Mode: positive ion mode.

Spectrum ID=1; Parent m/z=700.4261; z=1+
423.324|13 / 405.316|10 / 231.174|11 C16H23O+
229.158|10 C16H21O+ / 217.158|14 / 215.179|11 C16H23+
213.163|14 C16H21+ / 205.158|16 C14H21O+ / 203.143|100 C14H19O+
201.164|27 C15H21+ / 199.148|14 C15H19+ / 189.128|11 C13H17O+
187.148|64 C14H19+ / 185.132|10 C14H17+ / 175.148|13 C13H19+
173.132|19 C13H17+ / 163.148|10 C12H19+ / 161.133|11 C12H17+
159.117|18 C12H15+ / 147.117|12 C11H15+ / 145.101|28 C11H13+
133.101|22 C10H13+ / 121.101|14 C9H13+ / 119.086|21 C9H11+
109.101|11 C8H13+ / 107.086|12 C8H11+ / 105.070|9 C8H9+
95.086|24 C7H11+
Interpretation: Likely CC1(C)CCC2(C(=O)OC3OC(CO)C(O)C(O)C3O)CCC3(C)C(=CCC4C5(C)CC(O)C(O)C(CO)(CO)C5CCC43C)C2C1O or a close isomer (C36H58O12, [M+NH4]+). Elutes at 247 s.

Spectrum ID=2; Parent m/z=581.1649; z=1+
531.126|27 / 503.134|19 C28H23O9+ loss of C2H6O3 / 475.143|6
471.106|11 / 463.548|7 / 379.080|9
363.086|51 C21H15O6+ / 361.071|18 C21H13O6+ / 349.069|8
335.093|17 C20H15O5+ / 319.061|10 C19H11O5+ / 317.046|10
311.090|8 / 303.066|15 C19H11O4+ / 301.049|15
281.084|6 / 275.070|10 C18H11O3+ / 207.065|12 C11H11O4+
205.049|11 C11H9O4+ / 183.065|100 C9H11O4+ / 180.838|5
170.057|82 C8H10O4+• / 169.049|6 C8H9O4+ / 155.034|12 C7H7O4+
140.047|9 / 123.044|31 C7H7O2+ / 111.044|6 C6H7O2+
Interpretation: C30H29O12+; most likely C30H28O12 as [M+H]+. No structure assigned. Elutes at 247 s.

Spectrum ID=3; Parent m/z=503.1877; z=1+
503.188|75 C24H32NaO10+ precursor / 459.198|44 C23H32NaO8+ loss of CO2 / 417.187|19
231.066|27 C13H11O4+ / 220.177|100 / 219.174|60 C15H23O+
202.167|48 / 201.164|34 C15H21+ / 178.167|10
176.151|52 / 175.148|50 C13H19+ / 161.132|12 C12H17+
160.120|25 / 159.117|25 C12H15+ / 145.101|14 C11H13+
145.049|15 C6H9O4+ / 128.042|17 / 127.039|48 C6H7O3+
121.101|17 C9H13+ / 120.089|11 / 119.086|22 C9H11+
109.029|14 C6H5O2+ / 107.086|15 C8H11+ / 105.018|41 C3H5O4+
97.029|35 C5H5O2+ / 95.086|12 C7H11+ / 87.008|18 C3H3O3+
85.029|40 C4H5O2+
Interpretation: Composition C24H32NaO10+; not identified further. Another ion of the same compound would help confirm this. Elutes at 248 s.

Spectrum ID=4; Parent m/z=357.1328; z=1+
339.123|24 C20H19O5+ loss of H2O / 327.122|17 / 321.112|76 C20H17O4+ loss of 2 H2O
309.111|25 / 307.096|100 / 306.088|24 C19H14O4+•
294.088|12 / 290.093|11 C19H14O3+• / 289.086|80 C19H13O3+ loss of CH8O3
279.101|36 C18H15O3+ loss of C2H6O3 / 278.093|13 / 277.086|43 C18H13O3+ loss of C2H8O3
275.070|27 C18H11O3+ loss of C2H10O3 / 274.062|21 / 267.102|10 C17H15O3+ loss of C3H6O3
264.078|17 C17H12O3+• / 263.070|12 C17H11O3+ loss of C3H10O3 / 261.091|66 C18H13O2+ loss of C2H8O4
257.059|15 / 249.091|23 C17H13O2+ loss of C3H8O4 / 247.075|39 C17H11O2+ loss of C3H10O4
246.067|14 C17H10O2+• / 219.080|30 C16H11O+ loss of C4H10O5 / 215.070|15 C13H11O3+ loss of C7H10O3
177.055|16 C10H9O3+ loss of C10H12O3 / 165.054|58 C9H9O3+ loss of C11H12O3 / 161.060|29 C10H9O2+ loss of C10H12O4
137.060|94 C8H9O2+
Interpretation: Composition C20H21O6+; not identified further. Elutes at 250 s.

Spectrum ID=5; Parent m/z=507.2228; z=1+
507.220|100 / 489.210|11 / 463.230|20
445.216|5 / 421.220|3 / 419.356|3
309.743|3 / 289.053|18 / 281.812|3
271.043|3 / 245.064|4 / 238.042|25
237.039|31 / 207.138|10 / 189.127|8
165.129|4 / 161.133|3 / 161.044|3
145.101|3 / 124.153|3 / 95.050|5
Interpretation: Fragments with one fitting formula: 161.133 C12H17+, 145.101 C11H13+, 95.050 C6H7O+. Elutes at 251 s.

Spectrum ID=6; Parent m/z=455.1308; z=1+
455.131|19 C22H24NaO9+ precursor / 437.120|35 C22H22NaO8+ loss of H2O / 423.104|18 C21H20NaO8+ loss of CH4O
409.125|9 C21H22NaO7+ loss of CH2O2 / 405.094|32 / 377.099|12 C20H18NaO6+ loss of C2H6O3
373.068|19 / 345.073|5 / 247.057|5
231.062|19 C11H12NaO4+ / 230.055|4 / 229.047|100 C11H10NaO4+
202.060|5 / 199.036|16 C10H8NaO3+ / 198.029|22 C10H7NaO3+•
197.021|24 C10H6NaO3+
Interpretation: Ion formula probably C22H24NaO9+. Elutes at 252 s.

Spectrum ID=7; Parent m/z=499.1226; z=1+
499.120|100 C23H24NaO11+ precursor / 481.069|11 / 467.094|14
455.131|7 C22H24NaO9+ loss of CO2 / 437.124|7 / 423.102|7
290.766|6 / 261.073|27 C12H14NaO5+ / 235.169|6
233.042|7 C10H10NaO5+ / 231.066|6 C13H11O4+ / 231.027|7 C10H8NaO5+
229.047|20 C11H10NaO4+ / 217.158|10 / 201.163|5
161.131|6 / 159.117|6 C12H15+ / 137.061|5 C8H9O2+
131.086|5 C10H11+ / 119.120|5 / 119.086|6 C9H11+
95.086|4 C7H11+
Interpretation: Ion formula probably C23H24NaO11+. This scan alone may not settle the call. Elutes at 252 s.

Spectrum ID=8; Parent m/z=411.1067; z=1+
411.107|6 C22H19O8+ precursor / 397.092|5 C21H17O8+ loss of CH2 / 379.080|10
351.086|8 C20H15O6+ loss of C2H4O2 / 347.055|5 C20H11O6+ loss of C2H8O2 / 319.060|10 C19H11O5+ loss of C3H8O3
291.065|10 C18H11O4+ loss of C4H8O4 / 273.054|3 / 263.070|6 C17H11O3+ loss of C5H8O5
219.065|12 C12H11O4+ loss of C10H8O4 / 207.065|17 C11H11O4+ / 206.057|4
205.049|100 C11H9O4+ / 191.034|16 C10H7O4+ / 187.039|13 C11H7O3+
175.039|3 / 173.023|17 / 161.023|4
145.028|6 C9H5O2+
Interpretation: Ion formula probably C22H19O8+. Elutes at 255 s.

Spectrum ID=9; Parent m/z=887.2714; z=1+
455.131|71 C22H24NaO9+ / 437.120|83 C22H22NaO8+ / 423.105|10 C21H20NaO8+
409.125|6 C21H22NaO7+ / 405.094|24 / 377.099|7 C20H18NaO6+
373.068|12 C20H14NaO6+ / 231.062|15 C11H12NaO4+ / 229.047|100 C11H10NaO4+
199.036|8 C10H8NaO3+ / 198.028|9 / 197.021|19 C10H6NaO3+
Interpretation: Ion formula probably C44H48NaO18+. Elutes at 257 s.

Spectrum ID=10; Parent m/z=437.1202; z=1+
437.121|100 C22H22NaO8+ precursor / 419.109|22 / 409.125|22
405.094|78 C21H18NaO7+ loss of CH4O / 387.084|6 / 377.099|10 C20H18NaO6+ loss of C2H4O2
373.068|60 / 361.104|30 C20H18NaO5+ loss of C2H4O3 / 231.062|25 C11H12NaO4+
229.047|76 C11H10NaO4+ / 215.180|6 / 203.179|11
201.163|10 / 199.037|21 C10H8NaO3+ / 198.028|20 C10H7NaO3+•
197.021|41 C10H6NaO3+ / 189.164|11 / 187.148|9 C14H19+
177.165|6 / 159.117|8 C12H15+ / 147.117|6 C11H15+
145.101|6 C11H13+ / 133.101|6 C10H13+ / 121.101|10 C9H13+
119.086|7 C9H11+ / 107.086|8 C8H11+ / 105.071|5 C8H9+
95.086|12 C7H11+
Interpretation: C22H22NaO8+; most likely C22H22O8 as [M+Na]+. No structure assigned. Elutes at 257 s.

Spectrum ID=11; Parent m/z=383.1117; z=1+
383.112|5 C21H19O7+ precursor / 351.086|12 C20H15O6+ loss of CH4O / 333.076|9 C20H13O5+ loss of CH6O2
323.091|11 C19H15O5+ loss of C2H4O2 / 309.075|3 / 305.080|37 C19H13O4+ loss of C2H6O3
291.065|6 C18H11O4+ loss of C3H8O3 / 281.081|3 / 277.086|8 C18H13O3+ loss of C3H6O4
277.049|3 / 263.070|7 C17H11O3+ loss of C4H8O4 / 249.091|4
245.078|9 / 235.075|3 / 217.083|4
191.071|8 C11H11O3+ loss of C10H8O4 / 190.062|10 C11H10O3+• / 189.055|10 C11H9O3+ loss of C10H10O4
176.047|100 C10H8O3+• / 175.039|26 C10H7O3+ / 148.052|11 C9H8O2+•
147.044|12 C9H7O2+ / 107.050|5 C7H7O+
Interpretation: C21H19O7+; most likely C21H18O7 as [M+H]+. No structure assigned. Elutes at 257 s.

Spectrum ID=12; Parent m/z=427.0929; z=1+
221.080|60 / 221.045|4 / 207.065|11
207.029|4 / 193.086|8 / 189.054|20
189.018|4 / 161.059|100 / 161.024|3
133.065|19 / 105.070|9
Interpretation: Candidate ion formulas, none certain: C18H21Cl2N4O4+ (97% of fragment height). Fragments with one fitting formula: 105.070 C8H9+. Elutes at 258 s.

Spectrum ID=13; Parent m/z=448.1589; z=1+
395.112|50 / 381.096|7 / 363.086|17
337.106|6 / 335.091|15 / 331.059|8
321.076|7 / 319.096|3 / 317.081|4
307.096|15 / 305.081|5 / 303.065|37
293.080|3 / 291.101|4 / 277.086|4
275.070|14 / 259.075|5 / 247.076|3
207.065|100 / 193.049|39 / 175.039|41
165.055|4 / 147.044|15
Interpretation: Likely metal adduct ion. Elutes at 259 s.

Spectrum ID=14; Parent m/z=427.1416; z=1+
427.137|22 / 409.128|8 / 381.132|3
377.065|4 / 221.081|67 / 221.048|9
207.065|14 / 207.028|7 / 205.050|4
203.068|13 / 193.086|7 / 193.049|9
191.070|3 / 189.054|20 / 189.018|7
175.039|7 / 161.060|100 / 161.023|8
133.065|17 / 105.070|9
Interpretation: Candidate ion formulas, none certain: C20H27O8S+ (85% of fragment height). Fragments with one fitting formula: 105.070 C8H9+. Elutes at 260 s.

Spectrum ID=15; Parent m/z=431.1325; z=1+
381.097|16 C21H17O7+ loss of CH6O2 / 367.077|10 / 363.086|38 C21H15O6+ loss of CH8O3
353.102|29 C20H17O6+ loss of C2H6O3 / 349.070|100 C20H13O6+ loss of C2H10O3 / 339.085|25
335.091|26 C20H15O5+ loss of C2H8O4 / 331.060|53 C20H11O5+ loss of C2H12O4 / 323.091|19 C19H15O5+ loss of C3H8O4
321.075|100 C19H13O5+ loss of C3H10O4 / 307.096|15 / 305.080|38
303.065|43 C19H11O4+ loss of C3H12O5 / 295.096|12 / 293.080|30 C18H13O4+ loss of C4H10O5
277.085|32 C18H13O3+ loss of C4H10O6 / 275.070|40 / 267.101|13 C17H15O3+ loss of C5H8O6
265.085|14 / 251.107|7 C17H15O2+ loss of C5H8O7 / 249.091|25 C17H13O2+ loss of C5H10O7
247.076|17 C17H11O2+ loss of C5H12O7 / 221.096|16 C16H13O+ / 219.081|7 C16H11O+
207.065|34 C11H11O4+ / 193.049|17 C10H9O4+ / 175.039|19 C10H7O3+
147.044|9 C9H7O2+
Interpretation: C22H23O9+; most likely C22H22O9 as [M+H]+. No structure assigned. Elutes at 260 s.

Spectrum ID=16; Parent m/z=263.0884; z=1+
263.088|7 C12H16NaO5+ precursor / 245.079|3 / 231.063|100 C11H12NaO4+ loss of CH4O
213.052|11 / 203.068|9 C10H12NaO3+ loss of C2H4O2 / 199.036|61
Interpretation: Ion formula probably C12H16NaO5+. Another ion of the same compound would help confirm this. Elutes at 266 s.

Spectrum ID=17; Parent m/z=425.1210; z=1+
425.121|100 C21H22NaO8+ precursor / 407.108|3 / 395.112|2
393.100|3 / 393.053|3 / 381.130|31 C20H22NaO6+ loss of CO2
365.101|2 C21H17O6+ loss of H5NaO2 / 363.117|2 / 353.136|6 C19H22NaO5+ loss of C2O3
349.104|8 C19H18NaO5+ loss of C2H4O3 / 337.141|14 C19H22NaO4+ loss of C2O4 / 321.110|2 C18H18NaO4+ loss of C3H4O4
288.923|3 / 231.062|2 C11H12NaO4+ loss of C10H10O4 / 220.935|4
219.063|2 C10H12NaO4+ / 218.054|9 / 217.048|6 C10H10NaO4+
207.029|2 C10H7O5+ / 205.049|7 C11H9O4+ / 203.068|4 C10H12NaO3+
202.061|5 C10H11NaO3+• / 189.018|2 / 188.044|2
174.065|2 / 119.086|2 C9H11+ / 95.086|2 C7H11+
90.977|4
Interpretation: Ion formula probably C21H22NaO8+. Elutes at 267 s.

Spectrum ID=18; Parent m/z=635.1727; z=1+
635.174|12 C31H32NaO13+ precursor / 603.147|14 C30H28NaO12+ loss of CH4O / 429.115|6 C20H22NaO9+
397.089|4 C19H18NaO8+ / 260.065|100 C12H13NaO5+• / 245.042|10 C11H10NaO5+
229.047|85 C11H10NaO4+ / 228.039|6 / 205.047|3
192.039|7
Interpretation: Ion formula probably C31H32NaO13+. Elutes at 268 s.

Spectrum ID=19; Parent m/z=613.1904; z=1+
531.129|38 C29H23O10+ loss of C2H10O3 / 503.131|25 / 475.138|10
471.106|10 / 443.112|7 / 381.097|15 C21H17O7+
379.083|14 / 363.086|72 C21H15O6+ / 361.071|21 C21H13O6+
349.070|15 C20H13O6+ / 335.091|14 C20H15O5+ / 331.060|8 C20H11O5+
329.044|8 / 319.061|11 C19H11O5+ / 317.045|7
303.065|32 C19H11O4+ / 301.050|12 / 289.049|8
207.065|44 C11H11O4+ / 205.050|9 C11H9O4+ / 193.050|16 C10H9O4+
183.065|100 C9H11O4+ / 175.038|20 C10H7O3+ / 170.057|62 C8H10O4+•
169.049|73 C8H9O4+ / 147.044|11 C9H7O2+ / 141.055|13 C7H9O3+
123.044|33 C7H7O2+
Interpretation: C31H33O13+; most likely C31H32O13 as [M+H]+. No structure assigned. Elutes at 268 s.

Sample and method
Species: Stachytarpheta cayennensis
Instrument: Q Exactive
Latitude and longitude as deposited: 21.62 N, 158.01 W
Material: plant
Extract: methanol-water (4:1)
Method: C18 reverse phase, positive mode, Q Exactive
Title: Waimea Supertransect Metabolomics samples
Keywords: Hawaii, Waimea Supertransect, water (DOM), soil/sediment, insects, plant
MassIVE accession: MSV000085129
